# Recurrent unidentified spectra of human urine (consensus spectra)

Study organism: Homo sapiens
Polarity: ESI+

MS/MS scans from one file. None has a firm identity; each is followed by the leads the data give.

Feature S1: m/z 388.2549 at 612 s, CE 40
187.0085(1.00) <C3H7O9+>
213.0242(0.68)
89.0601(0.65) <C4H9O2+>
142.9823(0.39) <CH3O8+>
62.0603(0.35)
168.9979(0.32) <C3H5O8+>
186.0121(0.20)
212.0277(0.20)
133.0863(0.20) <C6H13O3+>
257.0502(0.20)
231.0550(0.16)
141.9860(0.10)
73.0285(0.10) <C3H5O2+>
156.9977(0.09) <C2H5O8+>
213.0664(0.08)
301.0772(0.08)
168.0016(0.07)
115.0563(0.07)
256.0550(0.06)
283.0665(0.06)
185.0712(0.05)
178.2272(0.05)
183.0138(0.05) <C4H7O8+>
194.1186(0.04)
107.0857(0.04)
201.0250(0.04)
116.9665(0.03)
85.0285(0.03)
Interpretation: Ion formula probably C16H38NO9+. (p = 0.57)

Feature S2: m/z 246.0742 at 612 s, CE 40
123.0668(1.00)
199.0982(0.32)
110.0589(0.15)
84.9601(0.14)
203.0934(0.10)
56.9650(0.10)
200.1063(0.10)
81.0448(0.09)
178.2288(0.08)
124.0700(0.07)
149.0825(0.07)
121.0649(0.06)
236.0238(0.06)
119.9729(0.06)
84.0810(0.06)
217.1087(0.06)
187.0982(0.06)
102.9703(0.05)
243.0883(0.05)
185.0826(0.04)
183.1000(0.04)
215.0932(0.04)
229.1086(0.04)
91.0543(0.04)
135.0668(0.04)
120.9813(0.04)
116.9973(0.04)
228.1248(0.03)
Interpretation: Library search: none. Formula: undetermined. By mass alone: 149.0825 C7H9N4+, 123.0668 C5H7N4+, 121.0649 C8H9O+, 84.0810 C5H10N+, 81.0448 C4H5N2+.

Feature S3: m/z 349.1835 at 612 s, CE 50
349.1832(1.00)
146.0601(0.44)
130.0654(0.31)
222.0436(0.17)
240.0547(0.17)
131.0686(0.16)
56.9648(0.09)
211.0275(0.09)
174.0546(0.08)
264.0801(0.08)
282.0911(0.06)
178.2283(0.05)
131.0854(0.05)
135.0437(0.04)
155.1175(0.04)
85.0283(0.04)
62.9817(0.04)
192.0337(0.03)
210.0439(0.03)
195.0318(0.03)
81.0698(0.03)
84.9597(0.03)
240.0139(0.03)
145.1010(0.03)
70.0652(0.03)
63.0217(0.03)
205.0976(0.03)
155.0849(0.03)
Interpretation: Composition C14H30NaO8+; not identified further. Another ion of the same compound would help confirm this. Much of the strong signal is not assigned to this ion.

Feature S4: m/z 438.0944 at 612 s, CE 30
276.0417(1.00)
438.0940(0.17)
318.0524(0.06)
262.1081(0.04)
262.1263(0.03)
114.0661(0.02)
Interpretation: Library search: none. Formula: undetermined. Neutral losses: C6H10O5 to 276.0417.

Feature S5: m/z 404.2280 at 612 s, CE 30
404.2278(1.00) <C19H34NO8+ precursor>
309.1334(0.28) <C16H21O6+ (loss of C3H13NO2)>
183.1017(0.19) <C10H15O3+>
213.0238(0.15)
225.1123(0.15) <C12H17O4+>
165.0910(0.14) <C10H13O2+>
214.0247(0.12)
60.0809(0.10) <C3H10N+>
147.0803(0.09) <C10H11O+>
258.0512(0.08)
207.1015(0.08) <C12H15O3+>
187.0079(0.08)
228.0676(0.08)
85.0283(0.07) <C4H5O2+>
119.0853(0.07) <C9H11+>
157.0858(0.06) <C8H13O3+>
272.0309(0.06)
291.1226(0.06) <C16H19O5+>
227.0596(0.05)
175.0964(0.05) <C8H15O4+>
257.0497(0.05)
135.0438(0.05) <C8H7O2+>
302.0782(0.05)
284.0670(0.04)
137.0960(0.04) <C9H13O+>
189.0909(0.04) <C12H13O2+>
144.1017(0.04) <C7H14NO2+>
87.0439(0.04) <C4H7O2+>
Interpretation: Likely formula C19H33NO8 ([M+H]+, ion C19H34NO8+). A better scan would help confirm this. (p = 0.88)

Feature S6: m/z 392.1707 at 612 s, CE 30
216.1388(1.00) <C14H18NO+>
392.1709(0.09) <C20H26NO7+ precursor>
Interpretation: Ion formula probably C20H26NO7+. A better scan would help confirm this. (p = 0.88)

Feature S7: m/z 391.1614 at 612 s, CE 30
188.0707(1.00) <C11H10NO2+>
245.0921(0.70) <C13H13N2O3+>
149.0232(0.34) <C8H5O3+>
205.0971(0.28) <C11H13N2O2+>
159.0764(0.26) <C6H11N2O3+>
159.0920(0.19) <C10H11N2+>
203.0813(0.16) <C11H11N2O2+>
331.1402(0.16) <C16H19N4O4+ (loss of C2H4O2)>
130.0649(0.13) <C9H8N+>
215.0532(0.07)
147.0764(0.07) <C5H11N2O3+>
177.0541(0.06) <C10H9O3+>
233.0913(0.06)
145.8854(0.06)
169.1331(0.06) <C9H17N2O+>
90.0550(0.05) <C3H8NO2+>
187.0710(0.05) <C7H11N2O4+>
61.9106(0.05)
57.0697(0.05) <C4H9+>
120.0809(0.05) <C8H10N+>
100.0753(0.05) <C5H10NO+>
210.0114(0.05)
104.9589(0.05)
320.1364(0.04)
329.1605(0.04) <C17H21N4O3+ (loss of CH2O3)>
90.9062(0.04)
145.1358(0.04)
186.0633(0.04)
Interpretation: Likely formula C18H22N4O6 ([M+H]+, ion C18H23N4O6+). (p = 0.81).
Structure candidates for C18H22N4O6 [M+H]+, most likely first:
- CC(NC(=O)C(N)CC(=O)O)C(=O)NC(Cc1c[nH]c2ccccc12)C(=O)O, p=37%
- CC(N)C(=O)NC(CC(=O)O)C(=O)NC(Cc1c[nH]c2ccccc12)C(=O)O, p=9%
- NC(CCC(=O)O)C(=O)NCC(=O)NC(Cc1c[nH]c2ccccc12)C(=O)O, p=8%
- none of these, p=46%

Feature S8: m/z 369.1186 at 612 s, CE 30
177.0547(1.00) <C10H9O3+>
193.0854(0.07) <C11H13O3+>
193.0502(0.06) <C10H9O4+>
163.0391(0.05) <C9H7O3+>
161.0600(0.02)
70.0652(0.02)
133.0650(0.02)
Interpretation: [M+H]+ of C17H20O9; best candidate, uncertain: Methyl chlorogenate, COC(=O)C1(O)CC(O)C(O)C(OC(=O)C=Cc2ccc(O)c(O)c2)C1. (p = 0.56).
Structure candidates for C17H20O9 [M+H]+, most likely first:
- Methyl chlorogenate, COC(=O)C1(O)CC(O)C(O)C(OC(=O)C=Cc2ccc(O)c(O)c2)C1, p=56%
- COc1ccc(C=CC(=O)OC2CC(O)(C(=O)O)CC(O)C2O)cc1O, p=9%
- 3-O-caffeoyl-1-methylquinic acid, COC1(C(=O)O)CC(O)C(O)C(OC(=O)C=Cc2ccc(O)c(O)c2)C1, p=4%
- COc1ccc(C=CC(=O)OC2C(O)CC(O)(C(=O)O)CC2O)cc1O, p=3%
- none of these, p=28%

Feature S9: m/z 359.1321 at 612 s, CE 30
183.0997(1.00) <C8H16NaO3+>
270.0796(0.11)
89.0599(0.09) <C4H9O2+>
237.0802(0.07)
281.0702(0.06)
243.1082(0.06) <C8H19O8+>
199.0216(0.05) <C6H8NaO6+>
178.2275(0.05)
183.1502(0.04)
86.0965(0.04)
251.0211(0.04)
341.1861(0.03)
95.0857(0.03)
166.1229(0.03)
70.0653(0.03)
268.2034(0.03)
359.1307(0.03) <C14H24NaO9+ precursor>
226.0541(0.03)
299.0797(0.03)
183.0653(0.03)
163.0760(0.03)
128.8516(0.03)
273.9063(0.03)
207.2006(0.02)
308.9027(0.02)
206.8460(0.02)
98.0819(0.02)
Interpretation: Likely formula C14H24O9 ([M+Na]+, ion C14H24NaO9+). A better scan would help confirm this. (p = 0.92)

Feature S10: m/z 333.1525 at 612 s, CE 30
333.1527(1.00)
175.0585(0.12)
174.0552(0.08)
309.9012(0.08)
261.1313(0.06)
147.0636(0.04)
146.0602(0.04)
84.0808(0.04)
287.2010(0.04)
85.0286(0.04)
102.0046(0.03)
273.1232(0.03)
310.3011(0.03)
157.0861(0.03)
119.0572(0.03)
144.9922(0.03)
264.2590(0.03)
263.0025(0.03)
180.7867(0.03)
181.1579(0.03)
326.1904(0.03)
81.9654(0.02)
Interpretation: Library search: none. Formula: undetermined. By mass alone: 157.0861 C8H13O3+, 85.0286 C4H5O2+, 84.0808 C5H10N+.

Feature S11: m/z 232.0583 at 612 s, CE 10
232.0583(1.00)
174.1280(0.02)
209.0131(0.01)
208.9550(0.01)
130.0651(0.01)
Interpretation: Composition C10H11NNaO4+; not identified further. Another ion of the same compound would help confirm this.

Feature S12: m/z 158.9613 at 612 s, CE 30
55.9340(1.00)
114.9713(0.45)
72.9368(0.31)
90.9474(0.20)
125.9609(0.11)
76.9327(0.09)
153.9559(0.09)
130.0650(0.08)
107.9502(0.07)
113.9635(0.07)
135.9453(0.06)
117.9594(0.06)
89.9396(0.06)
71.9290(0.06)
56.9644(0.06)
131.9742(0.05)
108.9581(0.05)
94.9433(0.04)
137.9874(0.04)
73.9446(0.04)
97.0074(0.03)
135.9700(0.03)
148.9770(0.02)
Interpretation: Reads as inorganic or metal-containing ion. (p = 0.80)

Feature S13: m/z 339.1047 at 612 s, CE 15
218.0849(1.00) <C9H16NO3S+>
339.1052(0.90) <C12H23N2O5S2+ precursor>
241.0315(0.54) <C6H13N2O4S2+ (loss of C6H10O)>
220.1005(0.16) <C9H18NO3S+>
293.0993(0.14) <C11H21N2O3S2+ (loss of CH2O2)>
153.9994(0.11) <C3H8NO2S2+>
163.0753(0.10) <C10H11O2+>
186.1127(0.07) <C9H16NO3+>
297.0763(0.05)
316.0469(0.04)
177.9993(0.03)
168.1022(0.03)
195.0259(0.03)
298.0367(0.02)
122.0272(0.02)
Interpretation: [M+H]+ of C12H22N2O5S2; best candidate, uncertain: CCCCCC(=O)NC(CSSCC(N)C(=O)O)C(=O)O. (p = 0.63).
Structure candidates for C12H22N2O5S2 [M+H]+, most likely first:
- CCCCCC(=O)NC(CSSCC(N)C(=O)O)C(=O)O, p=63%
- none of these, p=37%

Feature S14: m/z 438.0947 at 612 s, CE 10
438.0944(1.00) <C16H21N3NaO8S+ precursor>
276.0414(0.01) <C10H11N3NaO3S+>
420.1695(0.01)
262.1079(0.01) <C14H16NO4+>
397.0808(0.01) <C15H20NNaO8S+•>
Interpretation: Ion formula probably C16H21N3NaO8S+. (p = 0.62).
Structure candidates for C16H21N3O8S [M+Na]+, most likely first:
- Cc1cc(NS(=O)(=O)c2ccc(NC3OC(CO)C(O)C(O)C3O)cc2)no1, p=36%
- none of these, p=64%

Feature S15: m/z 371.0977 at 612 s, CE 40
81.0337(1.00) <C5H5O+>
195.0654(0.30) <C10H11O4+>
127.0392(0.12) <C6H7O3+>
99.0443(0.11) <C5H7O2+>
177.1024(0.11)
177.0548(0.11) <C10H9O3+>
195.1492(0.10)
141.0184(0.09) <C6H5O4+>
85.0286(0.09) <C4H5O2+>
135.0441(0.08) <C8H7O2+>
101.0234(0.07) <C4H5O3+>
89.0598(0.06) <C4H9O2+>
149.0598(0.06) <C9H9O2+>
153.0548(0.06) <C8H9O3+>
130.0652(0.05)
148.0757(0.05)
113.0234(0.05) <C5H5O3+>
195.1129(0.04)
95.0128(0.04)
149.1074(0.04)
125.0597(0.04)
121.0648(0.04)
167.0703(0.03)
123.0441(0.03)
73.0285(0.02)
Interpretation: Ion formula probably C16H19O10+. (p = 0.83)

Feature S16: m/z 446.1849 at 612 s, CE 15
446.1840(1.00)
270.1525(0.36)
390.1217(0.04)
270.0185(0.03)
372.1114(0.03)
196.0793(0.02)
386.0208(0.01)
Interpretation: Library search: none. Ranked ion formulas (unconfirmed): C20H32NO8S+ (77% of fragment height). If C20H32NO8S+: fragments: 390.1217 C16H24NO8S+, 372.1114 C16H22NO7S+, 270.1525 C14H24NO2S+, 196.0793 C10H14NOS+. Neutral losses: C4H8 to 390.1217, C6H8O6 to 270.1525.

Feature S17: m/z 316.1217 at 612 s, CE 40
125.0236(1.00) <C6H5O3+>
85.0286(0.83) <C4H5O2+>
209.0446(0.66) <C10H9O5+>
227.0553(0.09)
127.0392(0.07) <C6H7O3+>
156.9907(0.07)
144.1021(0.06) <C7H14NO2+>
109.0287(0.06) <C6H5O2+>
60.0809(0.06) <C3H10N+>
188.1154(0.04)
130.0652(0.04)
97.0285(0.04)
206.0112(0.04)
181.0320(0.03)
155.0161(0.03)
135.0442(0.03)
187.1120(0.02)
175.0014(0.02)
160.9982(0.02)
142.9876(0.02)
Interpretation: Likely formula C14H22NO5S ([M]+, ion C14H22NO5S+). (p = 0.82).
Structure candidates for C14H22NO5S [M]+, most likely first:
- CSCc1ccc(C(=O)OC(CC(=O)O)C[N+](C)(C)C)o1 (in silico), p=18%
- none of these, p=82%

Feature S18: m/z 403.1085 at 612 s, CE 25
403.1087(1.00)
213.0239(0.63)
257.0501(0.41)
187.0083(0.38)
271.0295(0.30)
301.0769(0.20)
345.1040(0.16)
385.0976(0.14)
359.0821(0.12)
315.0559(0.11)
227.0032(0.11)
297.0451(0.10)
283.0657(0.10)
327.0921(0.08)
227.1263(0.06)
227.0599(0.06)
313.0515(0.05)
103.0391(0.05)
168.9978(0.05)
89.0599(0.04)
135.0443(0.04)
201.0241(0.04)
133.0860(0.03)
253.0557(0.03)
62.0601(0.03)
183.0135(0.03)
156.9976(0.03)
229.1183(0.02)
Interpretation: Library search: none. Formula: undetermined. Neutral losses: H2O to 385.0976, C6H10O4 to 257.0501. By mass alone: 133.0860 C6H13O3+, 103.0391 C4H7O3+, 89.0599 C4H9O2+.

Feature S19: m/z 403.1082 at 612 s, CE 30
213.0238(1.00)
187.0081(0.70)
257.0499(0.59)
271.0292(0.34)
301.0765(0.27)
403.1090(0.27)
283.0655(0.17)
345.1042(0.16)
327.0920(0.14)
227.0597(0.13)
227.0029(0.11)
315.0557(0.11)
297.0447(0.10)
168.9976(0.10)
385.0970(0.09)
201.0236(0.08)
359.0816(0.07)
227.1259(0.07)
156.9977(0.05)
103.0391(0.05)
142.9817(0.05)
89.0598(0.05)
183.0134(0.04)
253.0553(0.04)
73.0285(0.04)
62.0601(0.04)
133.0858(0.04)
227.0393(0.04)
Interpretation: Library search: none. Formula: undetermined. Neutral losses: C6H10O4 to 257.0499. By mass alone: 103.0391 C4H7O3+.
